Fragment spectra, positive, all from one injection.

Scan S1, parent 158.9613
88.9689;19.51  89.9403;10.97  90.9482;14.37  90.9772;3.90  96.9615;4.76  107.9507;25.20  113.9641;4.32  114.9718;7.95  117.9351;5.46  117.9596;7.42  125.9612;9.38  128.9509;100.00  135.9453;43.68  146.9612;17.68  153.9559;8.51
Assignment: Likely inorganic or metal-containing ion. Estimated probability 0.80. Eluted at 185 s.

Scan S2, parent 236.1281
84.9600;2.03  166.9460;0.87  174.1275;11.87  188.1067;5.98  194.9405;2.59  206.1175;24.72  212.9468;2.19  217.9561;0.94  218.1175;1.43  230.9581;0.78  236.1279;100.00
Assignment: C13H18NO3+; most likely C13H17NO3 as [M+H]+. No structure assigned. Estimated probability 0.86. Eluted at 150 s.
Peak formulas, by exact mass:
  174.1275 C12H16N+ (CH2O3 lost)
  188.1067 C12H14NO+ (CH4O2 lost)
  206.1175 C12H16NO2+ (CH2O lost)
  218.1175 C13H16NO2+ (H2O lost)
  236.1279 C13H18NO3+ (precursor)

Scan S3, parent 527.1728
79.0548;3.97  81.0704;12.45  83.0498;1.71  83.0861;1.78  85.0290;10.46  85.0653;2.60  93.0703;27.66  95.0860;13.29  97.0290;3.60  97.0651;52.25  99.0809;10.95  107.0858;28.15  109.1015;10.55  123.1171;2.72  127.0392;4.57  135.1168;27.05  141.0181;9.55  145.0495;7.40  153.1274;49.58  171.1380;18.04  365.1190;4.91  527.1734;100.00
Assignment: Best ion formula, uncertain: C22H32NaO13+. Estimated probability 0.50. Eluted at 178 s.
Peak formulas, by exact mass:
  79.0548 C6H7+
  81.0704 C6H9+
  85.0290 C4H5O2+
  85.0653 C5H9O+
  93.0703 C7H9+
  95.0860 C7H11+
  97.0290 C5H5O2+
  97.0651 C6H9O+
  99.0809 C6H11O+
  107.0858 C8H11+
  109.1015 C8H13+
  123.1171 C9H15+
  127.0392 C6H7O3+
  135.1168 C10H15+
  141.0181 C6H5O4+
  145.0495 C6H9O4+
  153.1274 C10H17O+
  171.1380 C10H19O2+
  527.1734 C22H32NaO13+ (precursor)

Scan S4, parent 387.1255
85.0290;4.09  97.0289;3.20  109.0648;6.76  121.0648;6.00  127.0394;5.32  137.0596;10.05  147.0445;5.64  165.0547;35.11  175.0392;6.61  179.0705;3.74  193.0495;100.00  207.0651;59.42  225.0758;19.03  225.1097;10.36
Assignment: Low-mass fragments fit 127.0394 C6H7O3+, 121.0648 C8H9O+, 109.0648 C7H9O+. Tentative formulas, best first: C15H24NaO10+ (98% of fragment height); C21H23O5S+ (92% of fragment height). Eluted at 161 s.

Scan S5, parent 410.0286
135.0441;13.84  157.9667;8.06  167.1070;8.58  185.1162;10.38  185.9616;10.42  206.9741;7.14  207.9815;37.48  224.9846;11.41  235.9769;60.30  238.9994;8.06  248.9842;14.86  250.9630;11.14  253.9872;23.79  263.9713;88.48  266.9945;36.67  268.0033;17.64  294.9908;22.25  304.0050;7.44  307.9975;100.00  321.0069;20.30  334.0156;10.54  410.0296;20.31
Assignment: Precursor loses C6H10O4 to 263.9713. Tentative formulas, best first: C15H12N3O9S+ (90% of fragment height). If right, neutral C15H11N3O9S, [M+H]+. Assuming C15H12N3O9S+: fragments: 321.0069 C14H9O7S+, 307.9975 C11H6N3O6S+, 294.9908 C12H7O7S+, 268.0033 C9H6N3O5S+, 135.0441 C8H7O2+. Eluted at 173 s.

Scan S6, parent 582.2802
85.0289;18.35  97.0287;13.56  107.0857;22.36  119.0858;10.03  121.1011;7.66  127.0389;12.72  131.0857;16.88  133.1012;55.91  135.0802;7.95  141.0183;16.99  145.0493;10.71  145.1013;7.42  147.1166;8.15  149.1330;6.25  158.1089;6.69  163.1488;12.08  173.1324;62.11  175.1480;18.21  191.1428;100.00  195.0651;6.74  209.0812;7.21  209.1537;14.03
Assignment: Low-mass fragments fit 173.1324 C13H17+, 163.1488 C12H19+, 149.1330 C11H17+, 147.1166 C11H15+, 145.1013 C11H13+, 141.0183 C6H5O4+, 135.0802 C9H11O+, 133.1012 C10H13+, 131.0857 C10H11+, 127.0389 C6H7O3+, 121.1011 C9H13+, 119.0858 C9H11+, 107.0857 C8H11+, 97.0287 C5H5O2+, 85.0289 C4H5O2+. Tentative formulas, best first: C31H40N3O8+ (100% of fragment height). Eluted at 174 s.

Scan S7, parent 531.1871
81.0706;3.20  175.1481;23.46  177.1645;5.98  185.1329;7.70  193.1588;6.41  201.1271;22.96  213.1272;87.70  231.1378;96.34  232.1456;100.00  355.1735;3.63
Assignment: Tentative formulas, best first: C27H31O11+ (90% of fragment height); C28H27N4O7+ (95% of fragment height). Eluted at 184 s.

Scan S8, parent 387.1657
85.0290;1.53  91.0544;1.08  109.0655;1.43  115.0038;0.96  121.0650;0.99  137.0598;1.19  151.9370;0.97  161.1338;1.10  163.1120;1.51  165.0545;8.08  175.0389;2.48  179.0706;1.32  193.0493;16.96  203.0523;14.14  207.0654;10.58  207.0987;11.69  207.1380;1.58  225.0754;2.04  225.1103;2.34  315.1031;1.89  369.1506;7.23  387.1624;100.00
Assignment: Low-mass fragments fit 163.1120 C11H15O+, 121.0650 C8H9O+, 91.0544 C7H7+, 85.0290 C4H5O2+. Eluted at 162 s.

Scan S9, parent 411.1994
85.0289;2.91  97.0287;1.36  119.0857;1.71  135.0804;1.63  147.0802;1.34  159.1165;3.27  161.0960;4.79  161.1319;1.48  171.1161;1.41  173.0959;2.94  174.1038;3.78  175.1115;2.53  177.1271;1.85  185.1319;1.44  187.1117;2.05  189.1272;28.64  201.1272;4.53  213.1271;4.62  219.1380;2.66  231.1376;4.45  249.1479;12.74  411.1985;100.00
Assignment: Precursor loses C6H10O5 to 249.1479, C6H12O6 to 231.1376. Low-mass fragments fit 173.0959 C12H13O+, 161.0960 C11H13O+, 159.1165 C12H15+, 135.0804 C9H11O+, 119.0857 C9H11+, 85.0289 C4H5O2+. Eluted at 189 s.

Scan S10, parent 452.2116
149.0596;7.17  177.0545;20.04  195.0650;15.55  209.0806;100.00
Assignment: [M+NH4]+ of C19H30O11; a weak lead is 7-O-Ethylmorroniside, CCOC1CC2C(C(=O)OC)=COC(OC3OC(CO)C(O)C(O)C3O)C2C(C)O1 or something close to it. Likely class: Prenol lipids. Estimated probability 0.51. Eluted at 169 s.
Peak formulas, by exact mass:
  149.0596 C9H9O2+
  177.0545 C10H9O3+
  195.0650 C10H11O4+
  209.0806 C11H13O4+
Candidates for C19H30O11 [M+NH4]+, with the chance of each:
  7-O-Ethylmorroniside, CCOC1CC2C(C(=O)OC)=COC(OC3OC(CO)C(O)C(O)C3O)C2C(C)O1, p=0.36
  Secologanin dimethyl acetal, C=CC1C(OC2OC(CO)C(O)C(O)C2O)OC=C(C(=O)OC)C1CC(OC)OC, p=0.04
  CCOC1CC(C)(O)C2C(OC3OC(CO)C(O)C(O)C3O)OC=C(C(=O)OC)C12 (in silico), p=0.04
  CCOC1(C)CC(O)C2C(C(=O)OC)=COC(OC3OC(CO)C(O)C(O)C3O)C21 (in silico), p=0.03
  not listed, p=0.53

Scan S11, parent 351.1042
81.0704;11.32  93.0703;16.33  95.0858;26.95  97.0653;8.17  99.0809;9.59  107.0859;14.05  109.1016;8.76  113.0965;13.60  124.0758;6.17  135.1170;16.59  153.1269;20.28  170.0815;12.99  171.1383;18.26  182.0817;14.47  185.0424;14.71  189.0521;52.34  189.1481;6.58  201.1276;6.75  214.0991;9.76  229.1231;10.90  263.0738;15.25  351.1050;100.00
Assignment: Precursor loses C6H10O5 to 189.0521. Low-mass fragments fit 135.1170 C10H15+, 124.0758 C7H10NO+, 113.0965 C7H13O+, 109.1016 C8H13+, 107.0859 C8H11+, 99.0809 C6H11O+, 97.0653 C6H9O+, 95.0858 C7H11+, 93.0703 C7H9+, 81.0704 C6H9+. Eluted at 179 s.

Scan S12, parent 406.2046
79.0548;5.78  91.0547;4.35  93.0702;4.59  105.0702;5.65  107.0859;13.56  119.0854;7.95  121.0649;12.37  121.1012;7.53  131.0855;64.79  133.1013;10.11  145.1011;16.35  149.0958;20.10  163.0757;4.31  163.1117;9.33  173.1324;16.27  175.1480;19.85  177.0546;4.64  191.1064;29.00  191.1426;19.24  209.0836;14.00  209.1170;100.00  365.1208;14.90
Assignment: Tentative formulas, best first: C22H32NO4S+ (90% of fragment height); C16H33NNaO9+ (90% of fragment height). If right, neutral C22H31NO4S, [M+H]+. Assuming C22H32NO4S+: main product ions: 209.1170 C12H17O3+, 191.1426 C13H19O+, 191.1064 C12H15O2+, 177.0546 C10H9O3+, 175.1480 C13H19+, 173.1324 C13H17+, 163.1117 C11H15O+, 163.0757 C10H11O2+, 149.0958 C10H13O+, 145.1011 C11H13+, 133.1013 C10H13+, 131.0855 C10H11+, 121.1012 C9H13+, 121.0649 C8H9O+, 119.0854 C9H11+, 107.0859 C8H11+, 105.0702 C8H9+, 93.0702 C7H9+, 91.0547 C7H7+, 79.0548 C6H7+. Eluted at 176 s.

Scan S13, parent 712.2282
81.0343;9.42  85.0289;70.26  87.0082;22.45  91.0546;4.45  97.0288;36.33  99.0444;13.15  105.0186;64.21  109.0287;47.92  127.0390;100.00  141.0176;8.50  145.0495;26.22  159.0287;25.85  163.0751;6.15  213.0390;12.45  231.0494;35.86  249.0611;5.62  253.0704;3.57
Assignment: C28H42NO20+; most likely C28H38O20 as [M+NH4]+. No structure assigned. Estimated probability 0.88. Eluted at 188 s.
Peak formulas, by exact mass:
  81.0343 C5H5O+
  85.0289 C4H5O2+
  87.0082 C3H3O3+
  91.0546 C7H7+
  97.0288 C5H5O2+
  99.0444 C5H7O2+
  105.0186 C3H5O4+
  109.0287 C6H5O2+
  127.0390 C6H7O3+
  141.0176 C6H5O4+
  145.0495 C6H9O4+
  159.0287 C6H7O5+
  163.0751 C10H11O2+
  213.0390 C9H9O6+
  231.0494 C9H11O7+
  249.0611 C9H13O8+

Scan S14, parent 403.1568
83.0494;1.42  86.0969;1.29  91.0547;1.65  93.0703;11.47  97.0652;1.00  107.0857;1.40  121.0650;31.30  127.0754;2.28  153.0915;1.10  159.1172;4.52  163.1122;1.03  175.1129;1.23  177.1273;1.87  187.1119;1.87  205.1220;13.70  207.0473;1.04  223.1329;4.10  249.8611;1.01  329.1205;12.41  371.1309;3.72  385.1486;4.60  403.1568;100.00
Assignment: Best ion formula, uncertain: C16H28NaO10+. A better scan would help confirm this. Estimated probability 0.72. Eluted at 159 s.
Peak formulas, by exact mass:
  83.0494 C5H7O+
  91.0547 C7H7+
  93.0703 C7H9+
  107.0857 C8H11+
  121.0650 C8H9O+
  127.0754 C7H11O2+
  159.1172 C12H15+
  177.1273 C12H17O+
  187.1119 C13H15O+
  205.1220 C13H17O2+
  223.1329 C13H19O3+
  329.1205 C13H22NaO8+ (C3H6O2 lost)
  371.1309 C15H24NaO9+ (CH4O lost)
  385.1486 C16H26NaO9+ (H2O lost)
  403.1568 C16H28NaO10+ (precursor)

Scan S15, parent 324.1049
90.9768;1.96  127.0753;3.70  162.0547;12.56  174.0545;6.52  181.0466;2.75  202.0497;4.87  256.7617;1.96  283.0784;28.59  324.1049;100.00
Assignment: Low-mass fragments fit 127.0753 C7H11O2+. Tentative formulas, best first: C13H19NNaO7+ (65% of fragment height). Eluted at 151 s.

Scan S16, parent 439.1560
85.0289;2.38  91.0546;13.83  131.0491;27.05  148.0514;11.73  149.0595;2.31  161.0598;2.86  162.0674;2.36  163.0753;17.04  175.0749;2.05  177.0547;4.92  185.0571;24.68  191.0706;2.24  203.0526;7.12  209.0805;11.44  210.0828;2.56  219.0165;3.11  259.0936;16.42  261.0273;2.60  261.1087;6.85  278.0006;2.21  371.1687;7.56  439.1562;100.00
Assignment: Precursor loses C6H12O6 to 259.0936. Low-mass fragments fit 91.0546 C7H7+, 85.0289 C4H5O2+. Often a marker: 91.0546 (benzyl or tropylium); isomers are possible. Eluted at 167 s.

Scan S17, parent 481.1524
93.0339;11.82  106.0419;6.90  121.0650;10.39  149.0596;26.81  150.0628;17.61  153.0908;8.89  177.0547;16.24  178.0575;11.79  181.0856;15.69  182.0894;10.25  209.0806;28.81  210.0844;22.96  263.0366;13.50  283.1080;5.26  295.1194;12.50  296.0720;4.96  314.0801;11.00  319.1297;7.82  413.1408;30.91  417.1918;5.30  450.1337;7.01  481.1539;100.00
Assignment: Low-mass fragments fit 121.0650 C8H9O+, 93.0339 C6H5O+. Eluted at 180 s.

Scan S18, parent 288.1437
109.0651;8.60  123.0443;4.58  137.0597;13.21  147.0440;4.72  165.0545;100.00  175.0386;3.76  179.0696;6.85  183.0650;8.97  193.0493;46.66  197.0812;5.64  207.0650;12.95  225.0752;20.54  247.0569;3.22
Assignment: C13H22NO6+; most likely C13H18O6 as [M+NH4]+. No structure assigned. Much of the strong signal is not assigned to this ion. Eluted at 164 s.

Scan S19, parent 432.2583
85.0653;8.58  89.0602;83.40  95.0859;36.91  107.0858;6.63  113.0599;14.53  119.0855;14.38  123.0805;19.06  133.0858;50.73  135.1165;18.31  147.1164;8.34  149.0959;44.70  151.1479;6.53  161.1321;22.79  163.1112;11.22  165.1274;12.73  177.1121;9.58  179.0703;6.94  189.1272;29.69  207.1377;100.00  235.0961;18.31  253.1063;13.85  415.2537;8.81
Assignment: C21H38NO8+; most likely C21H34O8 as [M+NH4]+. No structure assigned. Estimated probability 0.77. Eluted at 181 s.
Peak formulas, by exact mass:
  85.0653 C5H9O+
  89.0602 C4H9O2+
  95.0859 C7H11+
  107.0858 C8H11+
  113.0599 C6H9O2+
  119.0855 C9H11+
  123.0805 C8H11O+
  133.0858 C6H13O3+
  135.1165 C10H15+
  147.1164 C11H15+
  149.0959 C10H13O+
  151.1479 C11H19+
  161.1321 C12H17+
  163.1112 C11H15O+
  165.1274 C11H17O+
  177.1121 C8H17O4+
  179.0703 C10H11O3+
  189.1272 C13H17O+
  207.1377 C13H19O2+
  235.0961 C13H15O4+

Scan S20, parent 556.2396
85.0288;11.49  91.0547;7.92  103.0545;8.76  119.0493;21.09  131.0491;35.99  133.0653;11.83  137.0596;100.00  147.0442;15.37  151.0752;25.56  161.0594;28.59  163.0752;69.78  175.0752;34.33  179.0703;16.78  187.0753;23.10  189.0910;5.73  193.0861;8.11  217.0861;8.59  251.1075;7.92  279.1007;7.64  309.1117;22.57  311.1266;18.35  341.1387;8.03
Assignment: [M+NH4]+ of C26H34O12; a weak lead is COc1cc(C(OC2OC(CO)C(O)C(O)C2O)C(CO)Oc2ccc(C=CCO)cc2OC)ccc1O or something close to it. Estimated probability 0.53. Eluted at 189 s.
Peak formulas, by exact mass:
  85.0288 C4H5O2+
  91.0547 C7H7+
  103.0545 C8H7+
  119.0493 C8H7O+
  131.0491 C9H7O+
  133.0653 C9H9O+
  137.0596 C8H9O2+
  147.0442 C9H7O2+
  151.0752 C9H11O2+
  161.0594 C10H9O2+
  163.0752 C10H11O2+
  175.0752 C11H11O2+
  179.0703 C10H11O3+
  187.0753 C12H11O2+
  189.0910 C12H13O2+
  193.0861 C11H13O3+
  217.0861 C13H13O3+
  251.1075 C17H15O2+
Candidates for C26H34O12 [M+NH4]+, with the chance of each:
  Citrusin A, COc1cc(C=CCO)ccc1OC(CO)C(O)c1ccc(OC2OC(CO)C(O)C(O)C2O)c(OC)c1, p=0.30
  COc1ccc(C(OC2OC(CO)C(O)C(O)C2O)C(CO)Oc2ccc(C=CCO)cc2OC)cc1O, p=0.13
  COc1cc(C(OC2OC(CO)C(O)C(O)C2O)C(CO)Oc2ccc(C=CCO)cc2OC)ccc1O, p=0.11
  COc1cc(C(O)C(CO)Oc2ccc(C=CCOC3OC(CO)C(O)C(O)C3O)cc2OC)ccc1O, p=0.07
  COc1cc(C(O)C(COC2OC(CO)C(O)C(O)C2O)Oc2ccc(C=CCO)cc2OC)ccc1O, p=0.07
  not listed, p=0.32

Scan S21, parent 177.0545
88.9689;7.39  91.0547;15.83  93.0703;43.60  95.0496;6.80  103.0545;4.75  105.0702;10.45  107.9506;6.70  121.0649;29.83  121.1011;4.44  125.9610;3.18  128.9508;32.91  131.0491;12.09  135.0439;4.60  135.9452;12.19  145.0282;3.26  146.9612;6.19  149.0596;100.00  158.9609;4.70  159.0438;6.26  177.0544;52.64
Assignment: Best ion formula, uncertain: C10H9O3+. Estimated probability 0.72. Eluted at 180 s.
Peak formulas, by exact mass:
  91.0547 C7H7+ (C3H2O3 lost)
  93.0703 C7H9+ (C3O3 lost)
  95.0496 C6H7O+ (C4H2O2 lost)
  103.0545 C8H7+ (C2H2O3 lost)
  105.0702 C8H9+ (C2O3 lost)
  121.0649 C8H9O+ (C2O2 lost)
  131.0491 C9H7O+ (CH2O2 lost)
  135.0439 C8H7O2+ (C2H2O lost)
  149.0596 C9H9O2+ (CO lost)
  159.0438 C10H7O2+ (H2O lost)
  177.0544 C10H9O3+ (precursor)

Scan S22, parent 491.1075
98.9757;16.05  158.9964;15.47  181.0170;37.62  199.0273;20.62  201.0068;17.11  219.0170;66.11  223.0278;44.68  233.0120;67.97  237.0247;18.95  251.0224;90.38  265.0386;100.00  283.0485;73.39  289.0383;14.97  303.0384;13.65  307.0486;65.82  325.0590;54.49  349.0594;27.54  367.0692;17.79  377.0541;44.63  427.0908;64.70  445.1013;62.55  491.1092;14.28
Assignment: Likely metal adduct ion. Estimated probability 0.52. Eluted at 172 s.

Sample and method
Species: Stachytarpheta cayennensis
Mass spectrometer: Q Exactive
Preparation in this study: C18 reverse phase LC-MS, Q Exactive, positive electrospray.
This injection: material: plant; method: C18 reverse phase, positive mode, Q Exactive; extract: methanol-water (4:1); latitude and longitude as deposited: 21.63 N, 158.05 W
Study: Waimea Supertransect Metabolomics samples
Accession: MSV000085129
